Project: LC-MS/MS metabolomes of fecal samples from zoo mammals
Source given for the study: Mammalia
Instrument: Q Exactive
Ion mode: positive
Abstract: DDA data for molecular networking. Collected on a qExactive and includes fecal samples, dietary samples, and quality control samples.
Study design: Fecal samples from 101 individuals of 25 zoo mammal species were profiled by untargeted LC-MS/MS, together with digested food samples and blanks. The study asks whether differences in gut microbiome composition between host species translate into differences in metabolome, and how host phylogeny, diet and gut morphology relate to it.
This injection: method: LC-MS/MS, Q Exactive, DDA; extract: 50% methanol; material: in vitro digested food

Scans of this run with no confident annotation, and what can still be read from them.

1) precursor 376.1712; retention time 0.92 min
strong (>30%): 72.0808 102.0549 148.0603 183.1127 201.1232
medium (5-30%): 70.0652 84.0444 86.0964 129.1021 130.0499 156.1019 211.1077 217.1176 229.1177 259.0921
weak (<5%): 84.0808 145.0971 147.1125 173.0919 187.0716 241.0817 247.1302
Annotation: Fragment formulas: 201.1232 C9H17N2O3+, 183.1127 C9H15N2O2+, 148.0603 C5H10NO4+. [M+H]+ of C15H25N3O8; a weak lead is Glu-Val-Glu, CC(C)C(NC(=O)C(N)CCC(=O)O)C(=O)NC(CCC(=O)O)C(=O)O or something close to it. Likely class: Polypeptides.
Chance of each structure for C15H25N3O8 [M+H]+: Glu-Val-Glu, CC(C)C(NC(=O)C(N)CCC(=O)O)C(=O)NC(CCC(=O)O)C(=O)O (0.64); other (0.36)

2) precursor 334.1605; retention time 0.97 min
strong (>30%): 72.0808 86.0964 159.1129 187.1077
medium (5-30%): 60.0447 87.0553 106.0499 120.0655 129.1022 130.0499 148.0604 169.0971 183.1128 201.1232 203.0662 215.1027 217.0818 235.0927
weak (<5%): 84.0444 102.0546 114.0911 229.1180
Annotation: [M+H]+ of C13H23N3O7; a weak lead is Ser-Val-Glu, CC(C)C(NC(=O)C(N)CO)C(=O)NC(CCC(=O)O)C(=O)O or something close to it. Likely class: Polypeptides.
Chance of each structure for C13H23N3O7 [M+H]+: Ser-Val-Glu, CC(C)C(NC(=O)C(N)CO)C(=O)NC(CCC(=O)O)C(=O)O (0.53); Val-Ser-Glu, CC(C)C(N)C(=O)NC(CO)C(=O)NC(CCC(=O)O)C(=O)O (0.03); other (0.44)

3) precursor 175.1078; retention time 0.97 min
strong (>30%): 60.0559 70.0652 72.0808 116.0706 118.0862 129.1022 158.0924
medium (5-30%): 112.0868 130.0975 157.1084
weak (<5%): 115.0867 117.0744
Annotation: Precursor loses CH2O2 to 129.1022. Peaks explained: 116.0706 C5H10NO2+, 72.0808 C4H10N+, 70.0652 C4H8N+. [M+H]+ of C7H14N2O3; a weak lead is Gly-Val, CC(C)C(NC(=O)CN)C(=O)O or something close to it. Likely class: Carboxylic acids and derivatives.
Chance of each structure for C7H14N2O3 [M+H]+: Gly-Val, CC(C)C(NC(=O)CN)C(=O)O (0.50); other (0.50)

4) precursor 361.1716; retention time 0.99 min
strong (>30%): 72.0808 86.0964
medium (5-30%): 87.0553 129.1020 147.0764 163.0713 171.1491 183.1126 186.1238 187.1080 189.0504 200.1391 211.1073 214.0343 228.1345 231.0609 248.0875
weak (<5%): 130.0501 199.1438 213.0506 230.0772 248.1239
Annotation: Ion C14H25N4O7+, likely [M+H]+ of C14H24N4O7; structure open. Likely class: Polypeptides.
Chance of each structure for C14H24N4O7 [M+H]+: Leu-Asn-Asp, CC(C)CC(N)C(=O)NC(CC(N)=O)C(=O)NC(CC(=O)O)C(=O)O (0.11); Ile-Asn-Asp, CCC(C)C(N)C(=O)NC(CC(N)=O)C(=O)NC(CC(=O)O)C(=O)O (0.06); other (0.83)

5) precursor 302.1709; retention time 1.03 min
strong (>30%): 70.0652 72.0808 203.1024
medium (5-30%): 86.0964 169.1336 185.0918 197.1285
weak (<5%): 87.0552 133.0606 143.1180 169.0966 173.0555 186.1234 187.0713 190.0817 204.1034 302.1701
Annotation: [M+H]+ of C13H23N3O5; a weak lead is Val-Pro-Ser, CC(C)C(N)C(=O)N1CCCC1C(=O)NC(CO)C(=O)O or something close to it. Likely class: Polypeptides.
Chance of each structure for C13H23N3O5 [M+H]+: Val-Pro-Ser, CC(C)C(N)C(=O)N1CCCC1C(=O)NC(CO)C(=O)O (0.59); other (0.41)

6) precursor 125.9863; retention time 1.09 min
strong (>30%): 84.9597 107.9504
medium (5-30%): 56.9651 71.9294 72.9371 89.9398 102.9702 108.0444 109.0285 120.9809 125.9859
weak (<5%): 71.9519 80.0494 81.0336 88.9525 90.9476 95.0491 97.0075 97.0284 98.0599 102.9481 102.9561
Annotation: Likely inorganic or metal-containing ion.

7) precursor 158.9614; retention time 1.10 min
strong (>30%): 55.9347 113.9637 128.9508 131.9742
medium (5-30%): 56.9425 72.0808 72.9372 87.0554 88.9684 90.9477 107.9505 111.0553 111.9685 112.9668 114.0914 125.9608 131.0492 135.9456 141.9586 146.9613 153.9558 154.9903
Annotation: Likely inorganic or metal-containing ion.

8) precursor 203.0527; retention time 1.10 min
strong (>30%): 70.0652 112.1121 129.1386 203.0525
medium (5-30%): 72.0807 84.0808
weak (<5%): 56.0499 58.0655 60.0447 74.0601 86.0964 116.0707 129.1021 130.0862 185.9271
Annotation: Unassigned.

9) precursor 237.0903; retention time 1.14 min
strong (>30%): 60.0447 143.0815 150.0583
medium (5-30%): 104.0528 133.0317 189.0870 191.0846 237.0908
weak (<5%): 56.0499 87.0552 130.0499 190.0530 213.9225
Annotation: Fragments: 189.0870 C7H13N2O4+, 150.0583 C5H12NO2S+, 143.0815 C6H11N2O2+, 133.0317 C5H9O2S+, 104.0528 C4H10NS+, 60.0447 C2H6NO+. [M+H]+ of C8H16N2O4S; a weak lead is Serylmethionine, CSCCC(NC(=O)C(N)CO)C(=O)O or something close to it. Likely class: Carboxylic acids and derivatives.
Chance of each structure for C8H16N2O4S [M+H]+: Serylmethionine, CSCCC(NC(=O)C(N)CO)C(=O)O (0.62); other (0.38)

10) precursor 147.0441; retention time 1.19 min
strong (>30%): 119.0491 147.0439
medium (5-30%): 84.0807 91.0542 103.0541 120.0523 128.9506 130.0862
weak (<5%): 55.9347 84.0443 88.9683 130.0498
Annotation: Precursor loses CO to 119.0491. Small ions: 103.0541 C8H7+, 91.0542 C7H7+, 84.0807 C5H10N+. Commonly read as 84.0807 (lysine or pipecolate immonium), though other structures fit.

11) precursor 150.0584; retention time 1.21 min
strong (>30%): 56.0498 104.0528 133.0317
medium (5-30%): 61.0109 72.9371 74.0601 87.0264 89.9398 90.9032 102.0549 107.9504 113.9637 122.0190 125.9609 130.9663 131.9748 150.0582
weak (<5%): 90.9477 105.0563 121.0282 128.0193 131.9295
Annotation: Precursor loses NH3 to 133.0317, CH2O2 to 104.0528, CH4S to 102.0549. Likely Methionine, CSCCC(N)C(=O)O (C5H11NO2S, [M+H]+). Likely class: Carboxylic acids and derivatives.
Chance of each structure for C5H11NO2S [M+H]+: Methionine, CSCCC(N)C(=O)O (0.89); other (0.11)

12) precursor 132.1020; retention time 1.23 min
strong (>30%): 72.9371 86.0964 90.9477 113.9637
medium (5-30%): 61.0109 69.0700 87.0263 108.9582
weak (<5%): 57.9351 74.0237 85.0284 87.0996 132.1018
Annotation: Precursor loses CH2O2 to 86.0964. Fragments: 86.0964 C5H12N+, 69.0700 C5H9+. The ion is C6H14NO2+. Possibly formed in the source. Much of the strong signal is not assigned to this ion.

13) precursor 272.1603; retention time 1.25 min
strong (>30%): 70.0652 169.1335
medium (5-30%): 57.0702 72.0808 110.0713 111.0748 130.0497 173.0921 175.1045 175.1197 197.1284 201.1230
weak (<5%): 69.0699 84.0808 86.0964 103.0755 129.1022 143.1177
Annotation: Precursor loses C2H5NO2 to 197.1284. Likely Pro-Val-Gly, CC(C)C(NC(=O)C1CCCN1)C(=O)NCC(=O)O or a close isomer (C12H21N3O4, [M+H]+). Likely class: Carboxylic acids and derivatives.
Chance of each structure for C12H21N3O4 [M+H]+: Pro-Val-Gly, CC(C)C(NC(=O)C1CCCN1)C(=O)NCC(=O)O (0.76); other (0.24)

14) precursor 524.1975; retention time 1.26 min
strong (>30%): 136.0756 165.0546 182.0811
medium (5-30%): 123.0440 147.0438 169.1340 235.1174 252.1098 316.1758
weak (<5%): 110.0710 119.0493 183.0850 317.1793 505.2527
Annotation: Small ions: 169.1340 C9H17N2O+, 136.0756 C8H10NO+, 123.0440 C7H7O2+. Commonly read as 136.0756 (tyrosine immonium), though other structures fit.

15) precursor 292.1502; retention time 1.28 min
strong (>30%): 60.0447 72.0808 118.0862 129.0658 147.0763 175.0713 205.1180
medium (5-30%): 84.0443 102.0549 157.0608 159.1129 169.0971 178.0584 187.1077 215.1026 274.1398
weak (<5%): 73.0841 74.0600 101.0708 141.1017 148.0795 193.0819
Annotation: [M+H]+ of C11H21N3O6; a weak lead is Ser-Ser-Val, CC(C)C(NC(=O)C(CO)NC(=O)C(N)CO)C(=O)O or something close to it.
Chance of each structure for C11H21N3O6 [M+H]+: Ser-Ser-Val, CC(C)C(NC(=O)C(CO)NC(=O)C(N)CO)C(=O)O (0.39); other (0.61)

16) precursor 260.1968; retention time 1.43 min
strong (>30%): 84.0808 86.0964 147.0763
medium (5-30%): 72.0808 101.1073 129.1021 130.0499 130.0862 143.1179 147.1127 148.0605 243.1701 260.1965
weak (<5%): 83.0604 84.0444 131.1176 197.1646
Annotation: Precursor loses NH3 to 243.1701. Likely H-Lys-Leu-OH, CC(C)CC(NC(=O)C(N)CCCCN)C(=O)O or a close isomer (C12H25N3O3, [M+H]+). Likely class: Carboxylic acids and derivatives.
Chance of each structure for C12H25N3O3 [M+H]+: Lysyl-Isoleucine, CCC(C)C(NC(=O)C(N)CCCCN)C(=O)O (0.09); isoleucyl-lysine, CCC(C)C(N)C(=O)NC(CCCCN)C(=O)O (0.05); H-Lys-Leu-OH, CC(C)CC(NC(=O)C(N)CCCCN)C(=O)O (0.05); 6-amino-2-(2-aminohexanoylamino)hexanoic acid, CCCCC(N)C(=O)NC(CCCCN)C(=O)O (0.03); other (0.78)

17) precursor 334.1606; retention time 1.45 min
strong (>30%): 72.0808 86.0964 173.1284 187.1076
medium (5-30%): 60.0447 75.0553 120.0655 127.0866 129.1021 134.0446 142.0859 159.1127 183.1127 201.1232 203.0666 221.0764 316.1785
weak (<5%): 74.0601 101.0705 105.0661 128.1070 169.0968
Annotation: Ion C13H24N3O7+, likely [M+H]+ of C13H23N3O7; structure open. Likely class: Polypeptides.
Chance of each structure for C13H23N3O7 [M+H]+: Ile-Ser-Asp, CCC(C)C(N)C(=O)NC(CO)C(=O)NC(CC(=O)O)C(=O)O (0.04); Ile-Asp-Ser, CCC(C)C(N)C(=O)NC(CC(=O)O)C(=O)NC(CO)C(=O)O (0.03); Leu-Ser-Asp, CC(C)CC(N)C(=O)NC(CO)C(=O)NC(CC(=O)O)C(=O)O (0.03); other (0.90)

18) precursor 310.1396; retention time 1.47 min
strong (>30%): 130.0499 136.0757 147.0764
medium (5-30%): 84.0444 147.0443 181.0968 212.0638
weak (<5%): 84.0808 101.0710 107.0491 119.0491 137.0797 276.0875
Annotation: Likely tyrosylglutamine, NC(=O)CCC(NC(=O)C(N)Cc1ccc(O)cc1)C(=O)O or a close isomer (C14H19N3O5, [M+H]+). Likely class: Carboxylic acids and derivatives.
Chance of each structure for C14H19N3O5 [M+H]+: tyrosylglutamine, NC(=O)CCC(NC(=O)C(N)Cc1ccc(O)cc1)C(=O)O (0.77); other (0.23)

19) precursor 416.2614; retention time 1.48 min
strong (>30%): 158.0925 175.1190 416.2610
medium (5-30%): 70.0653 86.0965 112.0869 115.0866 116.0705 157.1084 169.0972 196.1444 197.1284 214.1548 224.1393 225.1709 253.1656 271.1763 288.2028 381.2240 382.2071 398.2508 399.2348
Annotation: Precursor loses NH3 to 399.2348, H2O to 398.2508, H2O + NH3 to 381.2240. Fragment formulas: 175.1190 C6H15N4O2+, 158.0925 C6H12N3O2+. [M+H]+ of C17H33N7O5; a weak lead is glutaminylleucylarginine, CC(C)CC(NC(=O)C(N)CCC(N)=O)C(=O)NC(CCCN=C(N)N)C(=O)O or something close to it. Likely class: Polypeptides.

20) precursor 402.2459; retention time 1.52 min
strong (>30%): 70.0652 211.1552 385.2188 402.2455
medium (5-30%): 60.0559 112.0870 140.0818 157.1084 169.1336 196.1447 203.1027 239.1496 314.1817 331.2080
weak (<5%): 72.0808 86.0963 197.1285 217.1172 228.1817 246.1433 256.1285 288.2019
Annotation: Precursor loses NH3 to 385.2188. Ion C16H32N7O5+, likely [M+H]+ of C16H31N7O5; structure open.
Chance of each structure for C16H31N7O5 [M+H]+: Arg-Val-Gln, CC(C)C(NC(=O)C(N)CCCN=C(N)N)C(=O)NC(CCC(N)=O)C(=O)O (0.15); Arg-Asn-Ile, CCC(C)C(NC(=O)C(CC(N)=O)NC(=O)C(N)CCCN=C(N)N)C(=O)O (0.13); Asn-Arg-Ile, CCC(C)C(NC(=O)C(CCCN=C(N)N)NC(=O)C(N)CC(N)=O)C(=O)O (0.08); Val-Arg-Gln, CC(C)C(N)C(=O)NC(CCCN=C(N)N)C(=O)NC(CCC(N)=O)C(=O)O (0.07); Arg-Ile-Asn, CCC(C)C(NC(=O)C(N)CCCN=C(N)N)C(=O)NC(CC(N)=O)C(=O)O (0.07); other (0.50)

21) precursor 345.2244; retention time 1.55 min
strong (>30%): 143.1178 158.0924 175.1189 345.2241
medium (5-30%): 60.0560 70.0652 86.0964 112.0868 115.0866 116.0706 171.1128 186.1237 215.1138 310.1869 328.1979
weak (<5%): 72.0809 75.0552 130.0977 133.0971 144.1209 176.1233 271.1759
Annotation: Precursor loses NH3 to 328.1979, H2O + NH3 to 310.1869. Peaks explained: 175.1189 C6H15N4O2+, 143.1178 C7H15N2O+. [M+H]+ of C14H28N6O4; a weak lead is Gly-Ile-Arg, CCC(C)C(NC(=O)CN)C(=O)NC(CCCN=C(N)N)C(=O)O or something close to it. Likely class: Polypeptides.

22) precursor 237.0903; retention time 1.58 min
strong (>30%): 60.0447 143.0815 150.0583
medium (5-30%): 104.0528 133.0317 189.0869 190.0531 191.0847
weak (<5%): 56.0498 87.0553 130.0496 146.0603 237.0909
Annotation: [M+H]+ of C8H16N2O4S; a weak lead is Serylmethionine, CSCCC(NC(=O)C(N)CO)C(=O)O or something close to it. Likely class: Carboxylic acids and derivatives.
Chance of each structure for C8H16N2O4S [M+H]+: Serylmethionine, CSCCC(NC(=O)C(N)CO)C(=O)O (0.62); other (0.38)
